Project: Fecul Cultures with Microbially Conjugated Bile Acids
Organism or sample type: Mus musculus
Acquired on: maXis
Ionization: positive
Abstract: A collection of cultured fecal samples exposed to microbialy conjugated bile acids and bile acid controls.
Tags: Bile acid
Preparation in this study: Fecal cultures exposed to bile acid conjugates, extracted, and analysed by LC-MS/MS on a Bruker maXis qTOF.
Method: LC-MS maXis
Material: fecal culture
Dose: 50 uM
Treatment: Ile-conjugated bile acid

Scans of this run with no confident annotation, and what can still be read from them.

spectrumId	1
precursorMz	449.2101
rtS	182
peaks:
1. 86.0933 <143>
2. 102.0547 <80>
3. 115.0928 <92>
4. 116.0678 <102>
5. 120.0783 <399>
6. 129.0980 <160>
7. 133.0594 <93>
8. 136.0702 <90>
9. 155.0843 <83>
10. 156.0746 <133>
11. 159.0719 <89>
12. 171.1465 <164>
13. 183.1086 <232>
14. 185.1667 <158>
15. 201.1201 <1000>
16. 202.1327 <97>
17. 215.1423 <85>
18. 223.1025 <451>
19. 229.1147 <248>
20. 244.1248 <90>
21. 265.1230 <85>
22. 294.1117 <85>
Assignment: Low-mass fragments fit 155.0843 C12H11+, 102.0547 C4H8NO2+.

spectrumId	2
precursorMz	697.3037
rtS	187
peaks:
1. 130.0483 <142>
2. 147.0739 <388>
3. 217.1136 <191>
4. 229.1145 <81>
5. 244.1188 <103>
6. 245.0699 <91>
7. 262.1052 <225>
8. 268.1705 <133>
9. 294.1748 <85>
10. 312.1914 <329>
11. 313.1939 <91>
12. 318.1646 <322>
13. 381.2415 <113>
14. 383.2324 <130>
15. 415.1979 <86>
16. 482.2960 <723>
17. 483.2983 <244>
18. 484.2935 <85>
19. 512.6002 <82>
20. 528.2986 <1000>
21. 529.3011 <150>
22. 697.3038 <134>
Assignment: Low-mass fragments fit 147.0739 C5H11N2O3+, 130.0483 C5H8NO3+.

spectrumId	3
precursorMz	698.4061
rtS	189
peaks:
1. 129.1003 <146> [C6H13N2O+]
2. 130.0470 <214>
3. 147.0738 <248>
4. 171.1062 <193>
5. 183.1458 <389>
6. 211.1412 <309> [C11H19N2O2+]
7. 215.1400 <257> [C15H19O+]
8. 217.1154 <308> [C9H17N2O4+]
9. 218.1235 <144> [C7H16N5O3+]
10. 230.1156 <149> [C14H16NO2+]
11. 240.1320 <433> [C11H18N3O3+]
12. 244.1268 <288>
13. 268.1622 <381> [C13H22N3O3+]
14. 294.1802 <276>
15. 312.1913 <1000>
16. 313.1901 <208>
17. 318.1609 <485>
18. 365.2220 <165>
19. 381.2438 <151>
20. 383.2258 <213>
21. 482.2959 <515> [C23H40N5O6+]
22. 528.3044 <320> [C29H42N3O6+]
Assignment: Ion C32H56N7O10+, likely [M+H]+ of C32H55N7O10; structure open. This scan alone may not settle the call.

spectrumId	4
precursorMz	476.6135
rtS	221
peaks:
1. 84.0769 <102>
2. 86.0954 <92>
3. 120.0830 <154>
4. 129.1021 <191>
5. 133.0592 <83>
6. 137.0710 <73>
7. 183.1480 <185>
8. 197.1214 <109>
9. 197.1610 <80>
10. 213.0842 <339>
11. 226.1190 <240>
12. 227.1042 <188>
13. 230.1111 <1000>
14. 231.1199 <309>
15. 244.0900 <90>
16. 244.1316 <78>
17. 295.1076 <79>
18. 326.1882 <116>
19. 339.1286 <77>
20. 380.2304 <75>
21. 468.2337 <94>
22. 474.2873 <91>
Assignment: Low-mass fragments fit 129.1021 C6H13N2O+, 86.0954 C5H12N+.

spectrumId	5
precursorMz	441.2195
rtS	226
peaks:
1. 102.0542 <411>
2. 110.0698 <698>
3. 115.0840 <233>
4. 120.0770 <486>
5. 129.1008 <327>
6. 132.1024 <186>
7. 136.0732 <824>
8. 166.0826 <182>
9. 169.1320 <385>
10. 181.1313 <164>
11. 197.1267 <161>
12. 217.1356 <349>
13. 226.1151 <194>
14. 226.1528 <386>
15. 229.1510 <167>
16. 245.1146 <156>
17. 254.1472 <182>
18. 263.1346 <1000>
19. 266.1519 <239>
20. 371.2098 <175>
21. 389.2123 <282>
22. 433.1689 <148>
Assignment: Low-mass fragments fit 102.0542 C4H8NO2+.

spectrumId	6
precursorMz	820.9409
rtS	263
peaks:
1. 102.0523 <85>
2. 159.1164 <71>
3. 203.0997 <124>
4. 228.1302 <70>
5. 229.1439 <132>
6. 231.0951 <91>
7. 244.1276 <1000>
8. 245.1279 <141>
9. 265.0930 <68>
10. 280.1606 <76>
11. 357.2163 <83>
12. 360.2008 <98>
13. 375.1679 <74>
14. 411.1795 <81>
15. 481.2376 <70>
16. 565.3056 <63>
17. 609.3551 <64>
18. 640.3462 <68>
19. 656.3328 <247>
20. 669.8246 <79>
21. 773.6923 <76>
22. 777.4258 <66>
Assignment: Low-mass fragments fit 159.1164 C12H15+.

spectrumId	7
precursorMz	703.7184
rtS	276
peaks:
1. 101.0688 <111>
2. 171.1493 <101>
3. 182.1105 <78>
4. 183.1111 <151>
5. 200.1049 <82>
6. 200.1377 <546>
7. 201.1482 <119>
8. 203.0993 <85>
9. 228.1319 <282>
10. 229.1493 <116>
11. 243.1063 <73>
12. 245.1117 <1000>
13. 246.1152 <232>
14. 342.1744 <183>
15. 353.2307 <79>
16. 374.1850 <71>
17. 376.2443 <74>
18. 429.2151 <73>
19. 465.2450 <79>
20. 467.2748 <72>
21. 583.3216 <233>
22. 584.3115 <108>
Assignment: Low-mass fragments fit 101.0688 C4H9N2O+.

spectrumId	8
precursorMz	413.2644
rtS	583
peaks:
1. 101.0582 <76> [C5H9O2+]
2. 109.0987 <83>
3. 123.0790 <67> [C8H11O+]
4. 135.0771 <77> [C7H12NaO+]
5. 135.1097 <63>
6. 171.0031 <126>
7. 176.1485 <67>
8. 189.0127 <590> [C8H6NaO4+]
9. 190.0153 <67>
10. 195.1016 <85>
11. 209.0795 <80> [C11H13O4+]
12. 223.0877 <68>
13. 239.0764 <66>
14. 251.0882 <66>
15. 267.1154 <109>
16. 283.1184 <79>
17. 301.1390 <1000> [C16H22NaO4+]
18. 302.1411 <161>
19. 341.1829 <63>
20. 393.2138 <67>
21. 411.3333 <100>
22. 413.2606 <531> [C24H38NaO4+ (precursor)]
Assignment: Tentatively Dioctyl Phthalate, CCCCCCCCOC(=O)c1ccccc1C(=O)OCCCCCCCC or a related isomer (C24H38O4, [M+Na]+). Likely class: Benzene and substituted derivatives.
Possible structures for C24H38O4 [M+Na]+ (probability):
- Dioctyl Phthalate, CCCCCCCCOC(=O)c1ccccc1C(=O)OCCCCCCCC (0.38)
- Diisooctyl phthalate, CC(C)CCCCCOC(=O)c1ccccc1C(=O)OCCCCCC(C)C (0.29)
- CCCCCCC(C)OC(=O)c1ccccc1C(=O)OC(C)CCCCCC (0.05)
- other (0.28)
